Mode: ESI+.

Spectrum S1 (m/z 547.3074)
(83.0847 3) C6H11+; (89.0595 1) C4H9O2+; (111.0796 3) C7H11O+; (117.0537 19) C5H9O3+; (118.0574 3); (143.1057 15) C8H15O2+;
(144.1091 5); (147.0431 3) C9H7O2+; (148.0472 1); (161.0805 1) C7H13O4+; (165.0903 1) C10H13O2+; (231.1363 3) C15H19O2+;
(232.1397 3); (275.1622 3) C17H23O3+; (276.1661 3); (307.1870 2) C16H28NaO4+; (308.1928 1); (319.1910 1);
(497.2676 1); (498.2774 3); (527.9960 1); (547.3054 100) C25H48NaO11+ precursor
Call: Ion C25H48NaO11+, likely [M+Na]+ of C25H48O11; structure open. Another ion of the same compound would help confirm this. Estimated probability 0.84. It comes off at 8.9 min.

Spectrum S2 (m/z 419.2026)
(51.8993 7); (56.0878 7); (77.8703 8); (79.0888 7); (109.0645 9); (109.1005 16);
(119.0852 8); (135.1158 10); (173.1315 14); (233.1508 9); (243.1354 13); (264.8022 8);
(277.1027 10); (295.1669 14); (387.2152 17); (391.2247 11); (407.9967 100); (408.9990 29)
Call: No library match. No formula scored well. Low-mass fragments fit 173.1315 C13H17+, 135.1158 C10H15+, 119.0852 C9H11+, 109.1005 C8H13+, 109.0645 C7H9O+. It comes off at 8.9 min.

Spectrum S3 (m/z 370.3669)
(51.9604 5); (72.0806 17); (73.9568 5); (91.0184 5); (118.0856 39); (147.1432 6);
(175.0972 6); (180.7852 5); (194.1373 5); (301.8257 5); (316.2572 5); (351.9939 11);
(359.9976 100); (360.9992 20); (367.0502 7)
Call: Tentative composition C23H48NO2+. It comes off at 10.0 min.

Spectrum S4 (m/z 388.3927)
(91.0534 4) C7H7+; (200.9125 1); (296.3297 9) C20H42N+; (325.2093 1); (377.0317 1); (383.9981 5);
(384.9987 2); (388.3918 100) C27H50N+ precursor
Call: [M]+ of C27H50N; a weak lead is N-Benzyldimethylstearyl ammonium, CCCCCCCCCCCCCCCCCC[N+](C)(C)Cc1ccccc1 or something close to it. Likely class: Benzene and substituted derivatives. Estimated probability 0.61. It comes off at 10.0 min.
Candidates for C27H50N [M]+, with the chance of each: N-Benzyldimethylstearyl ammonium, CCCCCCCCCCCCCCCCCC[N+](C)(C)Cc1ccccc1, p=61% | benzyl-methyl-octyl-undecylazanium, CCCCCCCCCCC[N+](C)(CCCCCCCC)Cc1ccccc1, p=16% | benzyl-(2-ethylhexadecyl)-dimethylazanium, CCCCCCCCCCCCCCC(CC)C[N+](C)(C)Cc1ccccc1, p=4% | benzyl-dimethyl-octadecan-2-ylazanium, CCCCCCCCCCCCCCCCC(C)[N+](C)(C)Cc1ccccc1, p=3% | other, p=16%

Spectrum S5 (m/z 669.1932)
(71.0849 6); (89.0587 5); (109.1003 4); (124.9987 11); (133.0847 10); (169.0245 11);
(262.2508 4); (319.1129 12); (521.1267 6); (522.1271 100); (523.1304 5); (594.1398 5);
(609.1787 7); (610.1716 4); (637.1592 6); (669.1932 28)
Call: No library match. No formula scored well. Low-mass fragments fit 133.0847 C6H13O3+, 71.0849 C5H11+. It comes off at 11.2 min.

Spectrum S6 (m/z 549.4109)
(115.0120 1); (115.9991 1); (187.9862 2); (337.2331 10) C18H34NaO4+; (345.2870 2); (365.2641 19) C20H38NaO4+;
(377.2630 3) C21H38NaO4+; (380.6622 1); (405.2955 36) C23H42NaO4+; (412.0486 1); (549.4102 100) C31H58NaO6+ precursor
Call: Ion C31H58NaO6+, likely [M+Na]+ of C31H58O6; structure open. Likely class: Glycerolipids. Estimated probability 0.80. It comes off at 12.8 min.

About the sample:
Source given for the study: environmental samples
Acquired on: LTQ Orbitrap Elite
Material: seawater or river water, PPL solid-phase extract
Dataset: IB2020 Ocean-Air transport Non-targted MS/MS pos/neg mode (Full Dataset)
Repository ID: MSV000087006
